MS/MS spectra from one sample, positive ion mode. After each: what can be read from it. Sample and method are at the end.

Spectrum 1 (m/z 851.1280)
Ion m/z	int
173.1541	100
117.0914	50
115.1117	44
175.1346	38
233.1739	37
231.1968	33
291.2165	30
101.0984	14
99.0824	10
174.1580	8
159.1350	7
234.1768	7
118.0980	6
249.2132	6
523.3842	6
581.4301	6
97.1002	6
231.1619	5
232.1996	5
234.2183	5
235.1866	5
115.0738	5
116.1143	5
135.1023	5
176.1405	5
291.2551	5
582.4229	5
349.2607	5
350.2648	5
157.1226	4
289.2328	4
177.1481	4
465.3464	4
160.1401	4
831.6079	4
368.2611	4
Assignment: Small ions: 118.0980 C4H12N3O+, 97.1002 C7H13+. Elutes at 9.0 min.

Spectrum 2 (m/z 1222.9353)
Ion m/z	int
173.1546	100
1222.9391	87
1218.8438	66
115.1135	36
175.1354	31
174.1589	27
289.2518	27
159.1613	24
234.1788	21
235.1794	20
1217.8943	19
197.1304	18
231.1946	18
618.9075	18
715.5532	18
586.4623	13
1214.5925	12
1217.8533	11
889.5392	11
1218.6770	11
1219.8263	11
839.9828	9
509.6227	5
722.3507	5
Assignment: Small ions: 159.1613 C7H19N4+, 115.1135 C7H15O+. Elutes at 8.7 min.

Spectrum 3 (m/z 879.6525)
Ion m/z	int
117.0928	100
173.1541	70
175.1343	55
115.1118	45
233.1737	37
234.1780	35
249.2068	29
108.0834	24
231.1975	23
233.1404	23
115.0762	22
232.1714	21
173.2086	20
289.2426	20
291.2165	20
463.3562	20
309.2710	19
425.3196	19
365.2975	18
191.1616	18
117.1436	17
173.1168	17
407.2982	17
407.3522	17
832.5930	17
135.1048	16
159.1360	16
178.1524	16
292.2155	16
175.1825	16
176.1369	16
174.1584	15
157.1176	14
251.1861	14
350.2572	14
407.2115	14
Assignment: Small ions: 117.0928 C6H13O2+. Elutes at 9.5 min.

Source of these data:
Organism: Homo sapiens
Instrument: maXis
Sample: method: reverse phase C18, positive ESI, Maxis Impact II; material: skin swab, armpit; time: Week 7; clinical group: healthy
Dataset: Lululemon clothes study
Keywords: clothes, beauty
